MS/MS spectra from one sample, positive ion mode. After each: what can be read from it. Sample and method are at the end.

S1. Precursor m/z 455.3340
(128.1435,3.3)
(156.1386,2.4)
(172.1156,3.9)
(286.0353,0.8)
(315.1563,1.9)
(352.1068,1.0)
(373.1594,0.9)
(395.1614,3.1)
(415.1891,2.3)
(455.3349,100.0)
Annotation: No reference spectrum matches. No formula scored well. Small ions: 156.1386 C9H18NO+, 128.1435 C8H18N+. tR 5.8 min.

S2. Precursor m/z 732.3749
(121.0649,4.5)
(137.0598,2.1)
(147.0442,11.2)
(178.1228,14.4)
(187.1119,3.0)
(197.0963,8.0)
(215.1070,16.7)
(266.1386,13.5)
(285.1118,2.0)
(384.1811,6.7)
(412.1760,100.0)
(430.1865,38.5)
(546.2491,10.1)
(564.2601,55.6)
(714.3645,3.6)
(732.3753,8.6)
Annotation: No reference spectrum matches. Ranked ion formulas (unconfirmed): C42H54NO10+ 0.67. Top candidate: [M+H]+ of C42H53NO10. Assuming C42H54NO10+: main product ions: 564.2601 C32H38NO8+, 546.2491 C32H36NO7+, 430.1865 C23H28NO7+, 412.1760 C23H26NO6+, 384.1811 C22H26NO5+, 266.1386 C14H20NO4+, 215.1070 C14H15O2+, 197.0963 C14H13O+, 178.1228 C11H16NO+, 147.0442 C9H7O2+, 121.0649 C8H9O+. tR 5.3 min.

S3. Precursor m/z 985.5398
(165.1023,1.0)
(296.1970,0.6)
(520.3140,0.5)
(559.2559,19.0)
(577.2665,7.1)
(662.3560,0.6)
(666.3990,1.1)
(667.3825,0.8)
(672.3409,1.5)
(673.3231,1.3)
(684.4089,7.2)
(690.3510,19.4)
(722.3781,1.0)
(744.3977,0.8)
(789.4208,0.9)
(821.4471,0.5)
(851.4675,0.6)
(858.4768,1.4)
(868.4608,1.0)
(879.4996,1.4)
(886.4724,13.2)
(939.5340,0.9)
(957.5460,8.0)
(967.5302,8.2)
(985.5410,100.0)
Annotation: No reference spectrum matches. No formula scored well. Neutral losses: H2O to 967.5302, CO to 957.5460. Small ions: 165.1023 C9H13N2O+. tR 4.6 min.

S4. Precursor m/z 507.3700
(109.1013,4.4) C8H13+
(127.1119,11.0) C8H15O+
(129.0548,5.5) C6H9O3+
(155.1067,15.5) C9H15O2+
(175.1485,11.1) C13H19+
(183.1382,9.6) C11H19O2+
(193.1590,24.8) C13H21O+
(211.1696,33.9) C13H23O2+
(221.1539,15.8) C14H21O2+
(249.1850,4.6) C16H25O2+
(263.2008,4.9) C17H27O2+
(281.2112,14.7) C17H29O3+
(301.2163,8.7) C20H29O2+
(319.2271,13.1) C20H31O3+
(337.2372,5.2) C20H33O4+
(343.2277,8.5)
(361.2379,9.1) C22H33O4+
(365.2698,5.0) C22H37O4+
(385.2741,5.1)
(394.2340,9.0)
(435.3260,12.5) C30H43O2+ loss of H8O4
(453.3367,50.0) C30H45O3+ loss of 3 H2O
(471.3477,100.0) C30H47O4+ loss of 2 H2O
(486.1959,9.3)
(486.6971,34.8)
(487.1976,23.5)
(489.3585,71.2) C30H49O5+ loss of H2O
(507.3688,63.2) C30H51O6+ precursor
Annotation: Tentative composition C30H51O6+. tR 4.0 min.

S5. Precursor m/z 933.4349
(210.0875,9.4) C9H12N3O3+
(520.2656,4.5)
(658.3091,2.3)
(706.3452,2.6)
(759.3724,4.3)
(777.3829,100.0)
(879.4045,5.6) C46H55N8O10+ loss of 3 H2O
(897.4155,43.5) C46H57N8O11+ loss of 2 H2O
(898.3979,4.3) C46H56N7O12+ loss of H2O + NH3
(915.4261,91.2) C46H59N8O12+ loss of H2O
(916.4089,14.1) C46H58N7O13+ loss of NH3
(933.4365,60.0) C46H61N8O13+ precursor
Annotation: Tentative composition C46H61N8O13+. This ion alone may not settle the call. tR 4.0 min.

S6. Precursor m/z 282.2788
(81.0701,2.4) C6H9+
(83.0857,2.8) C6H11+
(95.0856,2.6) C7H11+
(97.0649,1.1) C6H9O+
(97.1013,3.8) C7H13+
(100.0757,1.5) C5H10NO+
(109.1013,2.3) C8H13+
(111.0805,1.4) C7H11O+
(111.1169,2.7) C8H15+
(114.0914,2.6) C6H12NO+
(121.1012,1.9) C9H13+
(123.1169,1.6) C9H15+
(125.1326,1.1) C9H17+
(128.1071,2.4) C7H14NO+
(135.1169,3.4) C10H15+
(137.1326,1.3) C10H17+
(139.1118,1.1) C9H15O+
(142.1228,1.8) C8H16NO+
(149.1327,2.8) C11H17+
(151.1483,1.3) C11H19+
(156.1385,1.2) C9H18NO+
(163.1483,2.5)
(177.1639,1.6)
(186.1126,1.9)
(191.1796,1.2)
(247.2421,15.4) C18H31+ loss of H2O + NH3
(265.2525,17.7) C18H33O+ loss of NH3
(282.2789,100.0) C18H36NO+ precursor
Annotation: A weak lead: FA 18:1 amide, C18H35NO, [M+H]+. tR 5.7 min.

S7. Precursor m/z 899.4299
(210.0876,2.6)
(433.2198,9.8)
(520.2446,15.5)
(624.3036,2.1)
(761.3879,6.5)
(853.4253,2.6)
(863.4099,18.9) C46H55N8O9+ loss of 2 H2O
(881.4210,100.0) C46H57N8O10+ loss of H2O
(899.4314,88.1) C46H59N8O11+ precursor
Annotation: Tentative composition C46H59N8O11+. tR 4.3 min.

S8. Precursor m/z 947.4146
(210.0876,16.9) C9H12N3O3+
(658.3095,2.0)
(686.3044,2.3)
(791.3610,4.2)
(809.3729,31.9)
(883.4001,3.1)
(893.3844,3.4) C46H53N8O11+ loss of 3 H2O
(901.4099,5.5) C45H57N8O12+ loss of CH2O2
(911.3951,15.0) C46H55N8O12+ loss of 2 H2O
(912.3785,2.2)
(919.4203,3.0)
(929.4050,82.4) C46H57N8O13+ loss of H2O
(930.4067,1.9)
(947.4154,100.0) C46H59N8O14+ precursor
Annotation: C46H59N8O14+; most likely C46H58N8O14 as [M+H]+. No structure assigned. tR 4.0 min.

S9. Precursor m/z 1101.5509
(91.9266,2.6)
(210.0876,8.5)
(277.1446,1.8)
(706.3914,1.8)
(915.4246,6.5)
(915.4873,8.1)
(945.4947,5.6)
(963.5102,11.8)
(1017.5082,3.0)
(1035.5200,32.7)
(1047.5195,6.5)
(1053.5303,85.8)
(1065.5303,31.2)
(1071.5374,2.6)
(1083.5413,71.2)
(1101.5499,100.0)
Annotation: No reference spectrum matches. No formula scored well. Neutral losses: H2O to 1083.5413, 2 H2O to 1065.5303. tR 4.2 min.

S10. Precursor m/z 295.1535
(97.0286,0.6)
(99.0805,1.6) C6H11O+
(120.0809,0.6)
(125.0235,1.0) C6H5O3+
(151.0755,15.6) C9H11O2+
(169.0860,0.6) C9H13O3+
(171.1382,0.7) C10H19O2+
(277.2160,0.9)
(295.1537,100.0) C16H23O5+ precursor
Annotation: Tentative composition C16H23O5+. tR 3.9 min.

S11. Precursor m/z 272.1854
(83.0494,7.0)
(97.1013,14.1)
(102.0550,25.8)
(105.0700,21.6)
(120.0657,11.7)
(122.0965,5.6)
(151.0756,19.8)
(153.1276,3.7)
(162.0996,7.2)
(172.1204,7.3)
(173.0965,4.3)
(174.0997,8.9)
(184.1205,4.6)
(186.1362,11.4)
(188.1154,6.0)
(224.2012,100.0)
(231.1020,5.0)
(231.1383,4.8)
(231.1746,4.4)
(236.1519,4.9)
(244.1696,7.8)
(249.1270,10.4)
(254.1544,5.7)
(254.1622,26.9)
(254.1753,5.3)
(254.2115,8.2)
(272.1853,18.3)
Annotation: C14H26NO4+; most likely C14H25NO4 as [M+H]+. No structure assigned. tR 3.9 min.

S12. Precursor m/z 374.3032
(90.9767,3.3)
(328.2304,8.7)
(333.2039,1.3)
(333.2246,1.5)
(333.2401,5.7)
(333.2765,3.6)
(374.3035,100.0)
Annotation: The ion is C22H41NNaO2+. This ion alone may not settle the call. tR 5.6 min.

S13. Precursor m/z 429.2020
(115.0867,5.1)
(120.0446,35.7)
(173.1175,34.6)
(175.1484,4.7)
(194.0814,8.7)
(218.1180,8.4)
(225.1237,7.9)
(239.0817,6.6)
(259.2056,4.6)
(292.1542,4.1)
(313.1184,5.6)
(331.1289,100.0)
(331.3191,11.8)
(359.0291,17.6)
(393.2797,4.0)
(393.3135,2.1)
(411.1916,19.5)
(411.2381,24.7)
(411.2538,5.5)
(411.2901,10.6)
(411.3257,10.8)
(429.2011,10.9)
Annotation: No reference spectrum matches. Ranked ion formulas (unconfirmed): C23H29N2O6+ 0.69. Top candidate: [M+H]+ of C23H28N2O6. Assuming C23H29N2O6+: fragment formulas: 411.1916 C23H27N2O5+, 331.1289 C17H19N2O5+, 313.1184 C17H17N2O4+, 292.1542 C16H22NO4+, 239.0817 C14H11N2O2+, 225.1237 C11H17N2O3+, 218.1180 C13H16NO2+, 194.0814 C10H12NO3+, 175.1484 C13H19+, 173.1175 C9H17O3+, 120.0446 C7H6NO+, 115.0867 C5H11N2O+. Neutral losses: H2O to 411.1916. tR 4.0 min.

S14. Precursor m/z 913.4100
(210.0876,4.8) C9H12N3O3+
(258.1239,2.2)
(416.1935,2.3)
(433.2200,7.0)
(516.2134,4.2)
(533.2401,6.6)
(534.2240,5.1)
(725.3052,1.9)
(766.3412,1.9)
(775.3676,4.7)
(859.3787,18.7) C46H51N8O9+ loss of 3 H2O
(877.3892,49.7) C46H53N8O10+ loss of 2 H2O
(895.3997,93.9) C46H55N8O11+ loss of H2O
(895.4330,3.9)
(896.4017,2.5)
(913.4102,100.0) C46H57N8O12+ precursor
Annotation: C46H57N8O12+; most likely C46H56N8O12 as [M+H]+. No structure assigned. A better scan would help confirm this. tR 4.3 min.

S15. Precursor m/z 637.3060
(262.8952,1.1)
(301.0177,1.1)
(450.0880,1.3)
(479.0542,1.1)
(525.1805,5.8) C25H35O8P2+
(581.2437,53.0) C29H43O8P2+ loss of C4H8
(637.3066,100.0) C33H51O8P2+ precursor
Annotation: [M+H]+ of C33H50O8P2; best candidate, uncertain: CC(C)(C)c1ccc(OP2(=O)OCC3(CO2)COP(=O)(Oc2ccc(C(C)(C)C)cc2C(C)(C)C)OC3)c(C(C)(C)C)c1. A better scan would help confirm this. tR 5.6 min.
Ranked candidates for C33H50O8P2 [M+H]+: CC(C)(C)c1ccc(OP2(=O)OCC3(CO2)COP(=O)(Oc2ccc(C(C)(C)C)cc2C(C)(C)C)OC3)c(C(C)(C)C)c1, p=0.60; something else, p=0.40

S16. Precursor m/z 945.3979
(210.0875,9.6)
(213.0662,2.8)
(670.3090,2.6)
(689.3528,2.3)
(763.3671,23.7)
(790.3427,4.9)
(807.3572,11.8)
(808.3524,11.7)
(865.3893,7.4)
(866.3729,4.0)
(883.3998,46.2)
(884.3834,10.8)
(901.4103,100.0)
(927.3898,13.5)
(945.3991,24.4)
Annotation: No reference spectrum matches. No formula scored well. Neutral losses: H2O to 927.3898, CO2 to 901.4103. tR 3.7 min.

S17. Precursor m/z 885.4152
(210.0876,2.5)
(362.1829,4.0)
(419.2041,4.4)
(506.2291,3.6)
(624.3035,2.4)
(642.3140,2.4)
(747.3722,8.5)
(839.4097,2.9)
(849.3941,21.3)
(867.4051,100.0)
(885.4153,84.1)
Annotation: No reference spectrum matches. No formula scored well. Neutral losses: H2O to 867.4051, 2 H2O to 849.3941. tR 4.1 min.

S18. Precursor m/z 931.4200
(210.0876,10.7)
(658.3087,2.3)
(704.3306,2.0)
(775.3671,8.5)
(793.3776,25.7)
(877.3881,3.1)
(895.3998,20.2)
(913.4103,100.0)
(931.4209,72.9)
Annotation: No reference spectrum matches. No formula scored well. Neutral losses: H2O to 913.4103, 2 H2O to 895.3998. tR 4.0 min.

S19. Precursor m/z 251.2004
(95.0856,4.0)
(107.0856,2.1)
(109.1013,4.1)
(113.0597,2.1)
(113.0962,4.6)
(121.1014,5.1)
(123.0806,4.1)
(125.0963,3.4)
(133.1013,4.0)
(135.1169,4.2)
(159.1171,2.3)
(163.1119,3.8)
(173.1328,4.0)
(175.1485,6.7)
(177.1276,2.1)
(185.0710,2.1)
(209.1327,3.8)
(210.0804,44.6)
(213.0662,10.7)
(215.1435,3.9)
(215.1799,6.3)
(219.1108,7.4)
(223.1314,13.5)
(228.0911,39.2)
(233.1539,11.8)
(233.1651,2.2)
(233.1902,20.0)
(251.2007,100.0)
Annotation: Tentative composition C16H27O2+. tR 3.8 min.

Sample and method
Organism: Methylobacter tundripaludum
MS platform: Q-Exactive
Preparation in this study: Q-Exactive LC-MS/MS with collision energy 15 or stepped; HPLC fractions of extract re-analysed.
This injection: method: collision energy 15
Study: Methylobacter Natural Product Discovery
Tags: Natural Products, Mass spectrometry, MS/MS, Discovery
Repository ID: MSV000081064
